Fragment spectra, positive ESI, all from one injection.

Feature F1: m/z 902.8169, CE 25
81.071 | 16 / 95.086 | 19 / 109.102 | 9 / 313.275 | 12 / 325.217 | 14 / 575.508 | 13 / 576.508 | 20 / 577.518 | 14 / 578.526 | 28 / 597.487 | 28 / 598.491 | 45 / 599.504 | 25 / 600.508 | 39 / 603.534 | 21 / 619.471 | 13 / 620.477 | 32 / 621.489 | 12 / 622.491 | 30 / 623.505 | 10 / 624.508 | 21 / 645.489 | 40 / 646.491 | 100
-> The ion is C55H109NNaO6+. Another ion of the same compound would help confirm this. The spectrum may be mixed. Retention time: 987 s.

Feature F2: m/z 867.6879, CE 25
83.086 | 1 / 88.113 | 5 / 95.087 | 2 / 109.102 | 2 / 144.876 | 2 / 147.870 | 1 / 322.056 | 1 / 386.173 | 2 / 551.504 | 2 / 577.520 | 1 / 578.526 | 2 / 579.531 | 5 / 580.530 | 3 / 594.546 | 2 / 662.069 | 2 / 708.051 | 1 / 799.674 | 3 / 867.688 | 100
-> The ion is C53H96KO6+. Another ion of the same compound would help confirm this. Retention time: 987 s.

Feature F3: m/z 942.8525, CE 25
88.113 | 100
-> Best ion formula, uncertain: C60H112NO6+. A better scan would help confirm this. (p = 0.81). Retention time: 987 s.

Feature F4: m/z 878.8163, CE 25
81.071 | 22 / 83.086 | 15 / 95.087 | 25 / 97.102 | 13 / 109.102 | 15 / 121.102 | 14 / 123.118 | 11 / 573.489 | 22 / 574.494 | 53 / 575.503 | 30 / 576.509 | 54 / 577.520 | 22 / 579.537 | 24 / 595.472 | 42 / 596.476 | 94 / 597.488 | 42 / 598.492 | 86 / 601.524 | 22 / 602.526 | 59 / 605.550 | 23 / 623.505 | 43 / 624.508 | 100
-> Best ion formula, uncertain: C55H106NO6+. The selected precursor is its M+2 isotope peak. The spectrum may be mixed. Retention time: 988 s.

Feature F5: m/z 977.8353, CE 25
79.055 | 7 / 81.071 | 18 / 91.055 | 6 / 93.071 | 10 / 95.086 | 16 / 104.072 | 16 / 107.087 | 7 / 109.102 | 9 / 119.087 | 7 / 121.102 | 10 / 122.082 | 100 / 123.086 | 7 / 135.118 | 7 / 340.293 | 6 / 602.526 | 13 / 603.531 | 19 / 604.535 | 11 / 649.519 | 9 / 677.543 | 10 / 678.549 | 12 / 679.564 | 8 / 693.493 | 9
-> Fragments with one fitting formula: 135.118 C10H15+, 122.082 C4H12NO3+, 119.087 C9H11+, 109.102 C8H13+, 107.087 C8H11+, 104.072 C4H10NO2+, 95.086 C7H11+, 93.071 C7H9+, 91.055 C7H7+, 81.071 C6H9+, 79.055 C6H7+. No confident formula. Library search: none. Retention time: 988 s.

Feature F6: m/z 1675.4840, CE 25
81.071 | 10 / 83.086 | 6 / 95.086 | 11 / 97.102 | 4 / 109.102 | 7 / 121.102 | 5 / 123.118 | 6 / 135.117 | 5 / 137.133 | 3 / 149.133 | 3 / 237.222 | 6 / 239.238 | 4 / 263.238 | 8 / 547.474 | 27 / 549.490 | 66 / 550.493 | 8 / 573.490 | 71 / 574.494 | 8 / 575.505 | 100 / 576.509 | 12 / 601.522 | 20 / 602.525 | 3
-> The ion is C106H196NO12+. Another ion of the same compound would help confirm this. Some main peaks are unassigned, so the spectrum may be mixed. Retention time: 989 s.

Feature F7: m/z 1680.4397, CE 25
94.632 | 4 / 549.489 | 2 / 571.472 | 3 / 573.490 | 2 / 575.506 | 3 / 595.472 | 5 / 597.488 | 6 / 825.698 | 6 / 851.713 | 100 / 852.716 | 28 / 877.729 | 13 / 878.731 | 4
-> The ion is C106H192NaO12+. Another ion of the same compound would help confirm this. Some main peaks are unassigned, so the spectrum may be mixed. Retention time: 989 s.

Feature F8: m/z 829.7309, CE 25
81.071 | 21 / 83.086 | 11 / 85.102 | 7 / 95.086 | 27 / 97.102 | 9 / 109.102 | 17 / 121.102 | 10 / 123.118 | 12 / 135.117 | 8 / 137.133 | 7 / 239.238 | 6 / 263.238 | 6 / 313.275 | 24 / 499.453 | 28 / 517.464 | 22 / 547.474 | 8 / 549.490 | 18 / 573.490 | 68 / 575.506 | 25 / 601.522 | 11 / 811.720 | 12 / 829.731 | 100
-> The ion is C53H97O6+. Retention time: 989 s.

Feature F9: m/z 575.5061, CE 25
79.055 | 2 (C6H7+) / 81.071 | 18 (C6H9+) / 83.087 | 11 (C6H11+) / 85.102 | 5 (C6H13+) / 93.071 | 4 (C7H9+) / 95.086 | 19 (C7H11+) / 97.102 | 6 (C7H13+) / 107.086 | 3 (C8H11+) / 109.102 | 11 (C8H13+) / 111.118 | 2 (C8H15+) / 121.102 | 7 / 123.118 | 7 (C9H15+) / 133.102 | 2 (C10H13+) / 135.118 | 6 (C10H15+) / 137.133 | 4 (C10H17+) / 149.133 | 3 (C11H17+) / 163.149 | 2 (C12H19+) / 237.222 | 2 / 239.238 | 5 (C16H31O+) / 263.238 | 5 / 265.253 | 2 / 575.505 | 100 (C37H67O4+ precursor)
-> Ion C37H67O4+, likely [M+H-H2O]+ of C37H68O5; structure open. Class: Glycerolipids. (p = 0.91). Retention time: 990 s.

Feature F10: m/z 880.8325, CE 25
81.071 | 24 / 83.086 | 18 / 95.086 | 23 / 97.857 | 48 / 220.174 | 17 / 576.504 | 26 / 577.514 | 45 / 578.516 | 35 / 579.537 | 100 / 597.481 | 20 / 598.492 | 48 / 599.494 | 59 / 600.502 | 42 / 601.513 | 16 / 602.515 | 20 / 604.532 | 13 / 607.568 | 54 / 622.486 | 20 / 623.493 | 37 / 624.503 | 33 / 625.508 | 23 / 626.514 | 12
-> Best ion formula, uncertain: C55H110NO6+. A better scan would help confirm this. The spectrum may be mixed. Retention time: 991 s.

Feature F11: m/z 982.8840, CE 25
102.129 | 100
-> Best ion formula, uncertain: C63H116NO6+. A better scan would help confirm this. (p = 0.88). Retention time: 992 s.

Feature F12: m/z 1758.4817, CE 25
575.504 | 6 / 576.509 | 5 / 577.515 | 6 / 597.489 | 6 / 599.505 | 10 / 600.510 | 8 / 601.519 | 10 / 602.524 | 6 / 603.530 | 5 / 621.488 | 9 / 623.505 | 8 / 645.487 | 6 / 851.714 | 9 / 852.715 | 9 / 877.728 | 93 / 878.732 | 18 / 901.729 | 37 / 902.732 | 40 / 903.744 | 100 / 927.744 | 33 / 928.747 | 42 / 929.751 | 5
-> The ion is C114H197O12+. Another ion of the same compound would help confirm this. Some main peaks are unassigned, so the spectrum may be mixed. Retention time: 993 s.

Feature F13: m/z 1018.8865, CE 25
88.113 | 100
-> Best ion formula, uncertain: C66H116NO6+. A better scan would help confirm this. (p = 0.82). Retention time: 993 s.

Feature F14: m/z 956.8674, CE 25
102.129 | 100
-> Best ion formula, uncertain: C61H114NO6+. (p = 0.88). Retention time: 993 s.

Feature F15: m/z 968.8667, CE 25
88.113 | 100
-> Best ion formula, uncertain: C62H114NO6+. A better scan would help confirm this. (p = 0.70). Retention time: 993 s.

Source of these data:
Sample origin: Mus musculus
Acquired on: Thermo Q Exactive Plus Orbitrap
Run details: method: positive mode, reversed phase C18; material: liver; treatment: high-fat diet; time: 16 weeks; genotype: LBP overexpression knock-in (LBP KI/KI); chromatography: Reversed phase; ACQUITY UPLC CSH C18 (100 x 2.1mm,1.7um)
Title: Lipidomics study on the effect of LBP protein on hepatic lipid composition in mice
